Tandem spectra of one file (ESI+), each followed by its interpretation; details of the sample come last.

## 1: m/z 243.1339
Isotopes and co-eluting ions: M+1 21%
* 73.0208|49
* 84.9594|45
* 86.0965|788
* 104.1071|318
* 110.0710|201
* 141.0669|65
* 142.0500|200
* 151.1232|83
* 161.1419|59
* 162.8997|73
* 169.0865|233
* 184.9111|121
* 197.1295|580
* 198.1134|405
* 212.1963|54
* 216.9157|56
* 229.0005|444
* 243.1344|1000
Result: Best ion formula, uncertain: C11H19N2O4+. Elutes at 5.3 min. CE 32.
Annotated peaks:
- m/z 86.0965 C5H12N+
- m/z 104.1071 C5H14NO+
- m/z 141.0669 C6H9N2O2+
- m/z 142.0500 C6H8NO3+
- m/z 151.1232 C9H15N2+ loss of C2H4O4
- m/z 169.0865 C9H13O3+ loss of C2H6N2O
- m/z 197.1295 C10H17N2O2+ loss of CH2O2
- m/z 198.1134 C10H16NO3+ loss of CH3NO
- m/z 243.1344 precursor
Candidates, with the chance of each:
- 0.16 Glu-Leu, CC(C)CC(NC(=O)C(N)CCC(=O)O)C(=O)O as [M+H-H2O]+
- 0.14 gamma-Glu-Ile, CCC(C)C(NC(=O)CCC(N)C(=O)O)C(=O)O as [M+H-H2O]+
- 0.07 gamma-Glutamylleucine, CC(C)CC(NC(=O)CCC(N)C(=O)O)C(=O)O as [M+H-H2O]+
- 0.07 Pyroglutamylleucine, CC(C)CC(NC(=O)C1CCC(=O)N1)C(=O)O as [M+H]+
- 0.56 not listed

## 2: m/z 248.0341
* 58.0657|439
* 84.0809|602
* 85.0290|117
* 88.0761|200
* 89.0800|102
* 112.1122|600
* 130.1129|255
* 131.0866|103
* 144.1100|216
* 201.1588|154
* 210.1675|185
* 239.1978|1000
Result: Likely inorganic or metal-containing ion. This scan alone may not settle the call. The spectrum may be mixed. Elutes at 5.3 min. CE 32.

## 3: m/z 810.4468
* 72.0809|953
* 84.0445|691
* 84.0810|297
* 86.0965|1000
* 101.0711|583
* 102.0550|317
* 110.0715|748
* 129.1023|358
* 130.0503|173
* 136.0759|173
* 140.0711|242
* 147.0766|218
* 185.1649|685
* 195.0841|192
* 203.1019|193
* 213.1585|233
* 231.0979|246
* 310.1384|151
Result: Best ion formula, uncertain: C35H60N11O11+. The spectrum may be mixed. Elutes at 5.3 min. CE 32.
Annotated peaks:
- m/z 72.0809 C4H10N+
- m/z 84.0445 C4H6NO+
- m/z 84.0810 C5H10N+
- m/z 86.0965 C5H12N+
- m/z 101.0711 C4H9N2O+
- m/z 102.0550 C4H8NO2+
- m/z 110.0715 C5H8N3+
- m/z 129.1023 C6H13N2O+
- m/z 130.0503 C5H8NO3+
- m/z 136.0759 C8H10NO+
- m/z 140.0711 C7H10NO2+
- m/z 147.0766 C5H11N2O3+
- m/z 185.1649 C10H21N2O+
- m/z 231.0979 C9H15N2O5+
- m/z 310.1384 C10H16N9O3+

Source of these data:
Source: Homo sapiens
Mass spectrometer: Thermo Q Exactive HF-X Orbitrap
Study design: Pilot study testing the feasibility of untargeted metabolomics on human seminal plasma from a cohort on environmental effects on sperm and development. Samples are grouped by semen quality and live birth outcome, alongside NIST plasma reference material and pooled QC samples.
Clinical group: low semen quality
Birth outcome: Live birth
Material: seminal plasma
Run details: chromatography: Reversed phase; Acquity UPLC HSS T3 C18 (100 x 2.1mm, 1.8um); seminal quality: LSQ
Data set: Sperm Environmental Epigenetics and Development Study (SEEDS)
